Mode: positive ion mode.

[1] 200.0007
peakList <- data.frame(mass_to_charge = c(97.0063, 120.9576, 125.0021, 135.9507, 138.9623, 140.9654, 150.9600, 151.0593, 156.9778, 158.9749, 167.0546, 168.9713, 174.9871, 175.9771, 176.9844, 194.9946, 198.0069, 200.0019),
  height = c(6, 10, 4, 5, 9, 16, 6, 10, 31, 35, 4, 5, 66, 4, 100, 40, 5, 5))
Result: Reads as inorganic or metal-containing ion. (p = 0.80). Observed at 1.5 min.

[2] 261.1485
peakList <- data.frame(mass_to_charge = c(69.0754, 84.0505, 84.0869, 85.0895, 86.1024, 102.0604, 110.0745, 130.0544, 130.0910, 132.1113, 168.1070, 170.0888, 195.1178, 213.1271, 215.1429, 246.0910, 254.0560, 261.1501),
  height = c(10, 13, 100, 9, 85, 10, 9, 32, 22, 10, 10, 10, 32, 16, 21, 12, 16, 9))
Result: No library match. No confident formula. Neutral losses: CH2O2 to 215.1429. Observed at 0.6 min.

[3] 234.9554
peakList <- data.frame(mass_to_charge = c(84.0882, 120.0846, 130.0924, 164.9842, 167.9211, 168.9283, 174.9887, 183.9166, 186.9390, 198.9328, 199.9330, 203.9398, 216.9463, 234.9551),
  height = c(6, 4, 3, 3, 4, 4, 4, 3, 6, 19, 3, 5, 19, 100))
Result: Reads as inorganic or metal-containing ion. (p = 0.80). Observed at 1.8 min.

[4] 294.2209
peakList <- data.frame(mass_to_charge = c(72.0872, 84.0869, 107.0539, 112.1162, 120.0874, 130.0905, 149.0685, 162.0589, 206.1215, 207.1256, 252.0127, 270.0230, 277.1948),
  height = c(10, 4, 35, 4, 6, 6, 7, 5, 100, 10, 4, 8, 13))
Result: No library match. Tentative formulas, best first: C13H32N3O2S+, score 0.34. Neutral losses: NH3 to 277.1948. Observed at 0.8 min.

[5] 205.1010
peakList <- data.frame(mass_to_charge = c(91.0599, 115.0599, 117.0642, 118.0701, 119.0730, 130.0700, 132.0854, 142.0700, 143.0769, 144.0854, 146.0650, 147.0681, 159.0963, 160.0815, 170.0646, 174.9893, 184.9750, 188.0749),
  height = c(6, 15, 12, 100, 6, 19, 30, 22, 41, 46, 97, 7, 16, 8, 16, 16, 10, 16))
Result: Ion C11H13N2O2+, likely [M+H]+ of C11H12N2O2; structure open. Some main peaks are unassigned, so the spectrum may be mixed. Observed at 1.5 min.

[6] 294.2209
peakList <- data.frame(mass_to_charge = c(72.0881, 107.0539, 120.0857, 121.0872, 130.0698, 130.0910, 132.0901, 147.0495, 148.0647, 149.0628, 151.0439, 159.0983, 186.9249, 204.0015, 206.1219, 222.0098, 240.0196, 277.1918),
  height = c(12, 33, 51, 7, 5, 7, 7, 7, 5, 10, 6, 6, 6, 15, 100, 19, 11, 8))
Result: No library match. Tentative formulas, best first: C13H32N3O2S+, score 0.37. Observed at 1.3 min.

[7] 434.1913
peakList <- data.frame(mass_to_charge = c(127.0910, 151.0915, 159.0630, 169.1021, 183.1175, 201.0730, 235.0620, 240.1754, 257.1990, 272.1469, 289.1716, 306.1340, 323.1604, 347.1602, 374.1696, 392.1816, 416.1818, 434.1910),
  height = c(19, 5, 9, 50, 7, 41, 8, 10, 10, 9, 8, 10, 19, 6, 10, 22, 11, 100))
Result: Ion C17H32N5O4S2+, likely [M+H]+ of C17H31N5O4S2; structure open. Likely class: Carboxylic acids and derivatives. (p = 0.83). Observed at 0.9 min.
Peak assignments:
434.1910: C17H32N5O4S2+ (precursor)
416.1818: C17H30N5O3S2+ loss of H2O
392.1816: C15H30N5O3S2+ loss of C2H2O
374.1696: C15H28N5O2S2+ loss of C2H4O2
347.1602: C14H27N4O2S2+ loss of C3H5NO2
323.1604: C12H27N4O2S2+ loss of C5H5NO2
306.1340: C12H24N3O2S2+ loss of C5H8N2O2
289.1716: C12H25N4O2S+ loss of C5H7NO2S
257.1990: C12H25N4O2+ loss of C5H7NO2S2
183.1175: C14H15+
169.1021: C13H13+
151.0915: C5H15N2OS+

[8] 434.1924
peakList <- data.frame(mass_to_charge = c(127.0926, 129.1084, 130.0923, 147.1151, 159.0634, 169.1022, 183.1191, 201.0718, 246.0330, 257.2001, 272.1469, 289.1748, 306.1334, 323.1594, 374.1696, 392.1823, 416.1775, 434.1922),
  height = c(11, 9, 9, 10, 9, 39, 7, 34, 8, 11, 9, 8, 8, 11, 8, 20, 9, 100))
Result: Ion C17H32N5O4S2+, likely [M+H]+ of C17H31N5O4S2; structure open. This scan alone may not settle the call. (p = 0.78). Observed at 0.7 min.
Peak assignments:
434.1922: C17H32N5O4S2+ (precursor)
416.1775: C17H30N5O3S2+ loss of H2O
392.1823: C15H30N5O3S2+ loss of C2H2O
374.1696: C15H28N5O2S2+ loss of C2H4O2
323.1594: C12H27N4O2S2+ loss of C5H5NO2
306.1334: C12H24N3O2S2+ loss of C5H8N2O2
183.1191: C14H15+
169.1022: C13H13+
147.1151: C6H15N2O2+

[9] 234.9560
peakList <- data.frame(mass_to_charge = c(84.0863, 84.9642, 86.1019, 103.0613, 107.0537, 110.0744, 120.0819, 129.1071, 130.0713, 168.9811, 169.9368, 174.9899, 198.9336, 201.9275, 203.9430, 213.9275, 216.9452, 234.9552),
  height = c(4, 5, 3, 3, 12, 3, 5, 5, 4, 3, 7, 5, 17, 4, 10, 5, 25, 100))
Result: Reads as inorganic or metal-containing ion. This scan alone may not settle the call. (p = 0.76). Observed at 1.3 min.

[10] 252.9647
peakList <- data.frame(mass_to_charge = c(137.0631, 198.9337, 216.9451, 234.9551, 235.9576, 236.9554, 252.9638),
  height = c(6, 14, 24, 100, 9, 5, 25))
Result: Reads as inorganic or metal-containing ion. (p = 0.80). Observed at 1.8 min.

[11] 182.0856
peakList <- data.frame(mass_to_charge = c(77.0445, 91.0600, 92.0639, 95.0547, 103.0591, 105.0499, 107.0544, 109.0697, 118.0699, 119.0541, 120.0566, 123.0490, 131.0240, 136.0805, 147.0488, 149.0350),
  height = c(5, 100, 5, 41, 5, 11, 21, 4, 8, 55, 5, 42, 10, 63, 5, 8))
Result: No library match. No confident formula. Neutral losses: CH2O2 to 136.0805, C2H5NO2 to 107.0544. Observed at 0.4 min.

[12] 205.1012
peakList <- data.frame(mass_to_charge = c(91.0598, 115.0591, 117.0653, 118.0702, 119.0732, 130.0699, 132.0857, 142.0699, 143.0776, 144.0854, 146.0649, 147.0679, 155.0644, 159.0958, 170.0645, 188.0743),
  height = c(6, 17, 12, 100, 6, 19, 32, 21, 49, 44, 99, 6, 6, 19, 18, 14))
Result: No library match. Tentative formulas, best first: C8H17N2O2S+, score 0.90. Top candidate: [M+H]+ of C8H16N2O2S. If C8H17N2O2S+: peaks explained: 188.0743 C8H14NO2S+, 170.0645 C8H12NOS+, 159.0958 C7H15N2S+, 155.0644 C7H11N2S+, 146.0649 C6H12NOS+, 144.0854 C7H14NS+, 142.0699 C7H12NS+, 132.0857 C6H14NS+, 130.0699 C6H12NS+, 118.0702 C5H12NS+, 117.0653 C4H9N2O2+, 115.0591 C6H11S+. Neutral losses: NH3 to 188.0743, H2O + NH3 to 170.0645, CH2O2 to 159.0958, C2H5NO2 to 130.0699. Observed at 1.7 min.

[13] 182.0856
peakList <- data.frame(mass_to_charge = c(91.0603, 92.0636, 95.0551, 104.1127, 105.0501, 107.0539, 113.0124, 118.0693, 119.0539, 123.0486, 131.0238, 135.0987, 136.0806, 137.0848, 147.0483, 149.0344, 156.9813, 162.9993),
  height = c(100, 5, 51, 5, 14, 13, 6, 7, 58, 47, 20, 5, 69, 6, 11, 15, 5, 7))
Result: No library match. No confident formula. Neutral losses: H2O + NH3 to 147.0483, CH2O2 to 136.0806, C2H5NO2 to 107.0539. Observed at 0.3 min.

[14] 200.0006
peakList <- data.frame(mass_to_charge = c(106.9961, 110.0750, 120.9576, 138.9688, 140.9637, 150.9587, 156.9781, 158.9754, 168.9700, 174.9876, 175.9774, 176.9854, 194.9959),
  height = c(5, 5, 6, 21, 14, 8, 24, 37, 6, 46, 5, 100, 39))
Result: Reads as inorganic or metal-containing ion. (p = 0.80). Observed at 1.4 min.

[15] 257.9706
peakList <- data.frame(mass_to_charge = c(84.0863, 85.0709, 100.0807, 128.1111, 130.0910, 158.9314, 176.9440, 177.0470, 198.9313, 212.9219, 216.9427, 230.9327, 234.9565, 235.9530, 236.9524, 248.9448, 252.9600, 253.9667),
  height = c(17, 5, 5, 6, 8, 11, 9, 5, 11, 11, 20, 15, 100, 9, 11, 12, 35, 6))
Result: Reads as inorganic or metal-containing ion. (p = 0.80). Observed at 1.4 min.

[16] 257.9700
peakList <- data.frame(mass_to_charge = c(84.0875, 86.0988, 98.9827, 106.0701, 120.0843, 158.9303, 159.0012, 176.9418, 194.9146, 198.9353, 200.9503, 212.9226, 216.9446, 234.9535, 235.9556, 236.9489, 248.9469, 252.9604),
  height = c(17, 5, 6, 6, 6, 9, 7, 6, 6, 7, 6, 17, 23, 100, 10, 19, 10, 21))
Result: Reads as inorganic or metal-containing ion. (p = 0.80). Observed at 1.4 min.

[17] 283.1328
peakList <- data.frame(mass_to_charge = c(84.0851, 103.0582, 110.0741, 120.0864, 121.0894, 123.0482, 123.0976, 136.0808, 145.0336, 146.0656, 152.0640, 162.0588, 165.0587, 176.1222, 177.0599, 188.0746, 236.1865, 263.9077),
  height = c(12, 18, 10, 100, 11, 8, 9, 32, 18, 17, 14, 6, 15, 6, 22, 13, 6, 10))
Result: Best ion formula, uncertain: C13H19N2O5+. This scan alone may not settle the call. Observed at 0.8 min.

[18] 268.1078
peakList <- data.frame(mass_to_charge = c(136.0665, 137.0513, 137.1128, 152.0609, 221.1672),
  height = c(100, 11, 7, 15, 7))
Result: Best ion formula, uncertain: C10H14N5O4+. This scan alone may not settle the call. Some main peaks are unassigned, so the spectrum may be mixed. Observed at 0.6 min.

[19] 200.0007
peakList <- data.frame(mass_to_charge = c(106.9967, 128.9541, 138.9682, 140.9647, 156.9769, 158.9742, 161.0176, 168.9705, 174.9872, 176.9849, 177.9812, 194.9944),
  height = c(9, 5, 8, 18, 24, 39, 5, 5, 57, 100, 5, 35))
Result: Reads as inorganic or metal-containing ion. (p = 0.80). Observed at 1.5 min.

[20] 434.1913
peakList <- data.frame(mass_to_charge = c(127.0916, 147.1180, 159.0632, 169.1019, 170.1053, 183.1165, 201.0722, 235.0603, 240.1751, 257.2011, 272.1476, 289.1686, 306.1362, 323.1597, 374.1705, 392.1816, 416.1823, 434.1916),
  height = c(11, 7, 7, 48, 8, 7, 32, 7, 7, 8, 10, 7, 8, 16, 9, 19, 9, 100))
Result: Ion C17H32N5O4S2+, likely [M+H]+ of C17H31N5O4S2; structure open. This scan alone may not settle the call. (p = 0.79). Observed at 0.8 min.
Peak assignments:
434.1916: C17H32N5O4S2+ (precursor)
416.1823: C17H30N5O3S2+ loss of H2O
392.1816: C15H30N5O3S2+ loss of C2H2O
374.1705: C15H28N5O2S2+ loss of C2H4O2
323.1597: C12H27N4O2S2+ loss of C5H5NO2
183.1165: C14H15+
169.1019: C13H13+
147.1180: C11H15+

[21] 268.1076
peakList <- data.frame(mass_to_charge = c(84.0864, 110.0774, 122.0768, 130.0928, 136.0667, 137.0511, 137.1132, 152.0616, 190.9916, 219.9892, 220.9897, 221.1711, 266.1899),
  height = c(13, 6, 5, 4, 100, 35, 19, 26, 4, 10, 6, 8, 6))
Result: Best ion formula, uncertain: C10H14N5O4+. This scan alone may not settle the call. Some main peaks are unassigned, so the spectrum may be mixed. Observed at 0.5 min.

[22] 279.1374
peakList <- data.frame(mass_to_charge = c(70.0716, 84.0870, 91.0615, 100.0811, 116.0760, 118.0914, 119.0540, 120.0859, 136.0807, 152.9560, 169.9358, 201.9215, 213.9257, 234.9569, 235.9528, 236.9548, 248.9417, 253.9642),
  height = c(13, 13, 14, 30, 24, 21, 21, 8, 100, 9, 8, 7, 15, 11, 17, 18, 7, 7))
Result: Best ion formula, uncertain: C14H19N2O4+. This scan alone may not settle the call. Some main peaks are unassigned, so the spectrum may be mixed. Observed at 1.5 min.

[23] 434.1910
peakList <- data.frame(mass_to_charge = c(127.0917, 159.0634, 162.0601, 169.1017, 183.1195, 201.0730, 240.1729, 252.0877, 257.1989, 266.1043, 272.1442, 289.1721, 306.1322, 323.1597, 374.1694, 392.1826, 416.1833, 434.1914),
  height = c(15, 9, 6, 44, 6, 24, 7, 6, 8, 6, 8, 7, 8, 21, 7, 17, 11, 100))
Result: Ion C17H32N5O4S2+, likely [M+H]+ of C17H31N5O4S2; structure open. This scan alone may not settle the call. (p = 0.79). Observed at 0.8 min.
Peak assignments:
434.1914: C17H32N5O4S2+ (precursor)
416.1833: C17H30N5O3S2+ loss of H2O
392.1826: C15H30N5O3S2+ loss of C2H2O
374.1694: C15H28N5O2S2+ loss of C2H4O2
323.1597: C12H27N4O2S2+ loss of C5H5NO2
306.1322: C12H24N3O2S2+ loss of C5H8N2O2
289.1721: C12H25N4O2S+ loss of C5H7NO2S
272.1442: C12H22N3O2S+ loss of C5H10N2O2S
266.1043: C14H20NS2+ loss of C3H12N4O4
257.1989: C12H25N4O2+ loss of C5H7NO2S2
240.1729: C12H22N3O2+ loss of C5H10N2O2S2
183.1195: C14H15+
169.1017: C13H13+
162.0601: C6H12NO2S+

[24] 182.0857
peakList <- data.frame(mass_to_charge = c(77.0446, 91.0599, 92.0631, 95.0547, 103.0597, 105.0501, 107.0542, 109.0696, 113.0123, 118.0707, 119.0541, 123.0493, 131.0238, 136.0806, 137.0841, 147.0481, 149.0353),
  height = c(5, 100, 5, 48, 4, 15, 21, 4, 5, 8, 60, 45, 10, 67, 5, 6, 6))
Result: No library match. No confident formula. Neutral losses: CH2O2 to 136.0806, C2H5NO2 to 107.0542. Observed at 0.5 min.

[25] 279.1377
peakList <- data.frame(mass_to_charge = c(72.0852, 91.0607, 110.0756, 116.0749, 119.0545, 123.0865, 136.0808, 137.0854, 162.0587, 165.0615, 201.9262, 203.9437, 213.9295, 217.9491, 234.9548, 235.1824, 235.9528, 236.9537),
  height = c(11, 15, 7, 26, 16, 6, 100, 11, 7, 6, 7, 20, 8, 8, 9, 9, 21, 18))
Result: Best ion formula, uncertain: C14H19N2O4+. This scan alone may not settle the call. Some main peaks are unassigned, so the spectrum may be mixed. Observed at 1.4 min.

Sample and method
Source: Mus musculus
Instrument: impact
Time: day 35 post-infection
Latitude and longitude as deposited: 32.84 N, 117.26 W
Extract: 50% methanol
Treatment: uninfected control
Method: LC-MS C18 positive ESI, maXis Impact
Infection phase: post
Material: feces
Health: healthy
Accession: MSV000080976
